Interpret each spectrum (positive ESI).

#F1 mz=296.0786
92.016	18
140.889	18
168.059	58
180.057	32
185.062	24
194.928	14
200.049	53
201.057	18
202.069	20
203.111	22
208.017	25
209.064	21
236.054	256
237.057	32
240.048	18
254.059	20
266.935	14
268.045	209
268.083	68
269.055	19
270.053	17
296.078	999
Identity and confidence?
Neutral losses: CO to 268.083, C2H4 to 268.045, C2H4O2 to 236.054. No formula scored well. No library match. Eluted at 0.3 min.

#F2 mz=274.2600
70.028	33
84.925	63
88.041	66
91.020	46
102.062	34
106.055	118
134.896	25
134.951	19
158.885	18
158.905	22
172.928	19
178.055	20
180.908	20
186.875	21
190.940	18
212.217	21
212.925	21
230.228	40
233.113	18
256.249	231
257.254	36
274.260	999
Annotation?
Neutral losses: H2O to 256.249. No formula scored well. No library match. Eluted at 3.6 min.

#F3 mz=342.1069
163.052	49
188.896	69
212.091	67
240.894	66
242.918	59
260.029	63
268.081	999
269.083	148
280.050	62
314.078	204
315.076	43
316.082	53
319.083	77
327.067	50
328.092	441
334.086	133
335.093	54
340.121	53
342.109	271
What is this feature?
Candidate ion formulas, none certain: C15H18F2N3O2S+ 0.54. Top candidate: [M+H]+ of C15H17F2N3O2S. If C15H18F2N3O2S+: assigned ions: 328.092 C14H16F2N3O2S+, 314.078 C13H14F2N3O2S+, 268.081 C13H15FNO2S+, 260.029 C9H8F2N3O2S+. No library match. Eluted at 3.9 min.

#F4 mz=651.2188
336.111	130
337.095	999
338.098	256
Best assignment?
Candidate ion formulas, none certain: C27H39O18+ 0.13. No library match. Eluted at 4.4 min.

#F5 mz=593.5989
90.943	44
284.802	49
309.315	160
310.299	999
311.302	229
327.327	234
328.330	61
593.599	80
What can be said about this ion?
Candidate ion formulas, none certain: C38H77N2O2+ 0.89. Top candidate: [M+H]+ of C38H76N2O2. If C38H77N2O2+: peaks explained: 327.327 C21H43O2+, 309.315 C21H41O+. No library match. Eluted at 9.2 min.

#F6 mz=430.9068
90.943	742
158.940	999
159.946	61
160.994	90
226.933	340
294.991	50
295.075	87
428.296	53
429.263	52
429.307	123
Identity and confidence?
Reads as inorganic or metal-containing ion. Confidence 0.80. Eluted at 9.8 min.

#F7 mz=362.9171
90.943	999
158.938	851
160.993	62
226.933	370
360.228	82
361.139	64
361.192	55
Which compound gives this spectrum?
Reads as inorganic or metal-containing ion. Confidence 0.80. Eluted at 9.9 min.

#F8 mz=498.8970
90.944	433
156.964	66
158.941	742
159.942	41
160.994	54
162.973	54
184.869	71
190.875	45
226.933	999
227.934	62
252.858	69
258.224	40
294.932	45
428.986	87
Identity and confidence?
Reads as inorganic or metal-containing ion. Confidence 0.80. Eluted at 10.0 min.

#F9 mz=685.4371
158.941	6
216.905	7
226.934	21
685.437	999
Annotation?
Composition C42H63NaO4P+; not identified further. Another ion of the same compound would help confirm this. Eluted at 10.1 min.

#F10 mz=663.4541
158.941	205
200.928	41
226.934	397
383.144	60	C22H24O4P+
439.200	280	C26H32O4P+
440.202	75
495.262	999	C30H40O4P+ (C12H24 lost)
496.265	359
497.267	92
551.328	688	C34H48O4P+ (C8H16 lost)
552.330	238
607.391	480	C38H56O4P+ (C4H8 lost)
608.396	145
Annotation?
Composition C42H64O4P+; not identified further. Class: Organic phosphoric acids and derivatives. A better scan would help confirm this. Confidence 0.93. Eluted at 10.2 min.

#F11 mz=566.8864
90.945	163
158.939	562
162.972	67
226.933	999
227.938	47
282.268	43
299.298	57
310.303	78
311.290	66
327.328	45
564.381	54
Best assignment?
Reads as inorganic or metal-containing ion. Confidence 0.80. Eluted at 10.3 min.

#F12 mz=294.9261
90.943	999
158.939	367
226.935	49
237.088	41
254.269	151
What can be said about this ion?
Reads as inorganic or metal-containing ion. Confidence 0.80. Eluted at 10.4 min.

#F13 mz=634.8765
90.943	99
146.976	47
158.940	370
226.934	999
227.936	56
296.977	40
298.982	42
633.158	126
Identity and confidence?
Reads as inorganic or metal-containing ion. Confidence 0.80. Eluted at 10.4 min.

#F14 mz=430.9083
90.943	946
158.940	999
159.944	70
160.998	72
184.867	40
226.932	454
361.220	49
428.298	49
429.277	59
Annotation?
Reads as inorganic or metal-containing ion. Confidence 0.80. Eluted at 10.4 min.

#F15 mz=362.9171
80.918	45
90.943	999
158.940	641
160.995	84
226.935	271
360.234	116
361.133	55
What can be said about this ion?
Reads as inorganic or metal-containing ion. Confidence 0.80. Eluted at 10.5 min.

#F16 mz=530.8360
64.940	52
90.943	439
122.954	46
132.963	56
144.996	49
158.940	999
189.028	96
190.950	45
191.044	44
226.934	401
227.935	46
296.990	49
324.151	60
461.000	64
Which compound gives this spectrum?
Reads as inorganic or metal-containing ion. Confidence 0.80. Eluted at 10.6 min.

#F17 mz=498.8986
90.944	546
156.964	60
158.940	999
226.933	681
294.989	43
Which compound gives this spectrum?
Reads as inorganic or metal-containing ion. Confidence 0.80. Eluted at 10.9 min.

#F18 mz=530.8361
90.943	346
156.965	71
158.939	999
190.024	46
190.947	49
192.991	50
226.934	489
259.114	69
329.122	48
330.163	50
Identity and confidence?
Reads as inorganic or metal-containing ion. Confidence 0.80. Eluted at 11.0 min.

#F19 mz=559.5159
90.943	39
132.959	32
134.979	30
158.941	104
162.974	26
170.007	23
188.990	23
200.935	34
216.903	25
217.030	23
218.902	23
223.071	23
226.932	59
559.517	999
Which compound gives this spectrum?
Reads as inorganic or metal-containing ion. A better scan would help confirm this. Confidence 0.76. Eluted at 11.0 min.

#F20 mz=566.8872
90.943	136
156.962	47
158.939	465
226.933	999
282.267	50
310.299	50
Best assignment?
Reads as inorganic or metal-containing ion. Confidence 0.80. Eluted at 11.0 min.

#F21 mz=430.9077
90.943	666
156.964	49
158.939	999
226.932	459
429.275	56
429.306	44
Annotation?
Reads as inorganic or metal-containing ion. Confidence 0.80. Eluted at 11.1 min.

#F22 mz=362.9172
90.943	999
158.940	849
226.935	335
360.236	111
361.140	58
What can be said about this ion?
Reads as inorganic or metal-containing ion. Confidence 0.80. Eluted at 11.1 min.

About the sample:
Acquired on: maXis
Study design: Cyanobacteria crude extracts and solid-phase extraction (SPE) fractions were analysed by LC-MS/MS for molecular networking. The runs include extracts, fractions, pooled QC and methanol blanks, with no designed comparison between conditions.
Run type: pooled QC
Method: C18 reversed phase, ESI, maXis Q-TOF
Data set: Cyanobacteria extracts and fractions - LC-MSMS
